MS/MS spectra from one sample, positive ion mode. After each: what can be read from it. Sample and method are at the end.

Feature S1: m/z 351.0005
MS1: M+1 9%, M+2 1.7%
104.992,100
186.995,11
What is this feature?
Probably not a sample metabolite as such: salt cluster ion, C8H12O8Na5+. (p = 0.93). tR 17.2 min.

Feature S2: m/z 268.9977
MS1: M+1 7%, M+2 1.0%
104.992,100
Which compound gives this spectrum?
Probably not a sample metabolite as such: salt cluster ion, C6H9O6Na4+. This scan alone may not settle the call. (p = 0.95). tR 17.3 min.

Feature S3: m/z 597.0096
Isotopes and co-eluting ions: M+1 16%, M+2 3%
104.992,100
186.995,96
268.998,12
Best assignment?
Probably not a sample metabolite as such: salt cluster ion, C14H21O14Na8+. (p = 0.92). tR 17.3 min.

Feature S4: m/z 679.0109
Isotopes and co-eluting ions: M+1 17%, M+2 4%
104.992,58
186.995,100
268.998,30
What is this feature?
Probably not a sample metabolite as such: salt cluster ion, C16H24O16Na9+. (p = 0.62). tR 17.3 min.

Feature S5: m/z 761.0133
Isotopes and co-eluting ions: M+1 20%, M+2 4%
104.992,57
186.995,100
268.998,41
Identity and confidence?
Probably not a sample metabolite as such: salt cluster ion, C18H27O18Na10+. (p = 0.85). tR 17.3 min.

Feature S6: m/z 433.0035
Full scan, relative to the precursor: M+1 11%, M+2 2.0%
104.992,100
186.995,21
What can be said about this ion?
Probably not a sample metabolite as such: salt cluster ion, C10H15O10Na6+. (p = 0.87). tR 17.3 min.

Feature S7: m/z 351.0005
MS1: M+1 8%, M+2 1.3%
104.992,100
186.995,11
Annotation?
Probably not a sample metabolite as such: salt cluster ion, C8H12O8Na5+. (p = 0.93). tR 17.3 min.

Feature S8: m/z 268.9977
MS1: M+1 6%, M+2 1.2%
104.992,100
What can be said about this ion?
Probably not a sample metabolite as such: salt cluster ion, C6H9O6Na4+. This scan alone may not settle the call. (p = 0.95). tR 17.4 min.

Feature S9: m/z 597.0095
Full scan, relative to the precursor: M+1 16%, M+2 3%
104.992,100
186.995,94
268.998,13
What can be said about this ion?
Probably not a sample metabolite as such: salt cluster ion, C14H21O14Na8+. (p = 0.92). tR 17.4 min.

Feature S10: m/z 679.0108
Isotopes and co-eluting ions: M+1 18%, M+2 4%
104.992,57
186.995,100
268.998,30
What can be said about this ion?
Probably not a sample metabolite as such: salt cluster ion, C16H24O16Na9+. (p = 0.62). tR 17.4 min.

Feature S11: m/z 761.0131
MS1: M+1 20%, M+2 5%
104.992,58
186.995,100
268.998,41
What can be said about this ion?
Probably not a sample metabolite as such: salt cluster ion, C18H27O18Na10+. (p = 0.85). tR 17.4 min.

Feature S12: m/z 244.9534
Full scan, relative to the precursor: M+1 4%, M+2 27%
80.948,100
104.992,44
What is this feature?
Probably not a sample metabolite as such: salt cluster ion, C4H6O4ClNa4+. (p = 0.97). tR 17.4 min.

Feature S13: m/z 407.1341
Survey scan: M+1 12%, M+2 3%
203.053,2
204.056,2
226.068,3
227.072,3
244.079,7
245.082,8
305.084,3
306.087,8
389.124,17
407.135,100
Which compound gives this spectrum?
Ion formula C14H25NNaO11+; adduct and structure open. What was isolated is the M+1 isotope of that ion. tR 17.4 min.

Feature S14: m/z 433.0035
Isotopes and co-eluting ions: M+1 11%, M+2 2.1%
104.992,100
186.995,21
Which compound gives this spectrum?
Probably not a sample metabolite as such: salt cluster ion, C10H15O10Na6+. (p = 0.87). tR 17.5 min.

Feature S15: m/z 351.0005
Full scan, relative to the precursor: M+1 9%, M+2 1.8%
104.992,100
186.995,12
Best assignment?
Probably not a sample metabolite as such: salt cluster ion, C8H12O8Na5+. (p = 0.93). tR 17.5 min.

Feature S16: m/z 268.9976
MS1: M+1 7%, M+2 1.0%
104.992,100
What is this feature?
Probably not a sample metabolite as such: salt cluster ion, C6H9O6Na4+. This scan alone may not settle the call. (p = 0.95). tR 17.5 min.

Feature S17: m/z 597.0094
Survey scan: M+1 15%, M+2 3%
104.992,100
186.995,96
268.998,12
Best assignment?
Probably not a sample metabolite as such: salt cluster ion, C14H21O14Na8+. (p = 0.92). tR 17.5 min.

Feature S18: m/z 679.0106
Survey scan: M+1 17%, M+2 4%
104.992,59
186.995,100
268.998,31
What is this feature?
Probably not a sample metabolite as such: salt cluster ion, C16H24O16Na9+. (p = 0.62). tR 17.5 min.

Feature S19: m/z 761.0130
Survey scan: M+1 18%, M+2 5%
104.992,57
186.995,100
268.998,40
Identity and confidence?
Probably not a sample metabolite as such: salt cluster ion, C18H27O18Na10+. (p = 0.85). tR 17.5 min.

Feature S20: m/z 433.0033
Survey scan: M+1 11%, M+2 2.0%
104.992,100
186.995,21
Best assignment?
Probably not a sample metabolite as such: salt cluster ion, C10H15O10Na6+. (p = 0.87). tR 17.6 min.

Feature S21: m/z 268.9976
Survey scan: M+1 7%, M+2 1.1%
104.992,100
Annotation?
Probably not a sample metabolite as such: salt cluster ion, C6H9O6Na4+. This scan alone may not settle the call. (p = 0.95). tR 17.6 min.

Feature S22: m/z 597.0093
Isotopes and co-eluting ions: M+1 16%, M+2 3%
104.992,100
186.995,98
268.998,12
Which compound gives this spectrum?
Probably not a sample metabolite as such: salt cluster ion, C14H21O14Na8+. (p = 0.92). tR 17.6 min.

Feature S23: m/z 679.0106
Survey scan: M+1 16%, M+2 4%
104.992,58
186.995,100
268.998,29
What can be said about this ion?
Probably not a sample metabolite as such: salt cluster ion, C16H24O16Na9+. (p = 0.62). tR 17.6 min.

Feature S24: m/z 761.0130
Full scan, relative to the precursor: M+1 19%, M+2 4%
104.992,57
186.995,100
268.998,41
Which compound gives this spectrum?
Probably not a sample metabolite as such: salt cluster ion, C18H27O18Na10+. (p = 0.85). tR 17.6 min.

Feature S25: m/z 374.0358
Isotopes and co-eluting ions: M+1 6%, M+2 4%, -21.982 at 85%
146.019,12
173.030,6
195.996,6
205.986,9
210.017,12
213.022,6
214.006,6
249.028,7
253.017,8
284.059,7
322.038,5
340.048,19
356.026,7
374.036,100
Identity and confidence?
Mass differences fit H2O to 356.026, H2S to 340.048. tR 17.7 min.

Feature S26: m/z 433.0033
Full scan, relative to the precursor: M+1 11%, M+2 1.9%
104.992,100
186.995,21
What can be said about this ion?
Probably not a sample metabolite as such: salt cluster ion, C10H15O10Na6+. (p = 0.87). tR 17.7 min.

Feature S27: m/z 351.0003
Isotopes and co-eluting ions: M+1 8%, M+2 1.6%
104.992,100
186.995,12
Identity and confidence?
Probably not a sample metabolite as such: salt cluster ion, C8H12O8Na5+. (p = 0.93). tR 17.7 min.

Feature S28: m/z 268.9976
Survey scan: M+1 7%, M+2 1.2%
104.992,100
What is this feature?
Probably not a sample metabolite as such: salt cluster ion, C6H9O6Na4+. This scan alone may not settle the call. (p = 0.95). tR 17.7 min.

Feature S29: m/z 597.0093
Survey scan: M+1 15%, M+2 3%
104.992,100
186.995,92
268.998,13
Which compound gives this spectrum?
Probably not a sample metabolite as such: salt cluster ion, C14H21O14Na8+. (p = 0.92). tR 17.7 min.

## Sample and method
Sample origin: Mus musculus
Mass spectrometer: Thermo Exactive Plus Orbitrap
Treatment: cystine starvation
Method: HILIC, positive mode
Time: 9 h
Genotype: wild type
Material: bone marrow-derived macrophages
Sample: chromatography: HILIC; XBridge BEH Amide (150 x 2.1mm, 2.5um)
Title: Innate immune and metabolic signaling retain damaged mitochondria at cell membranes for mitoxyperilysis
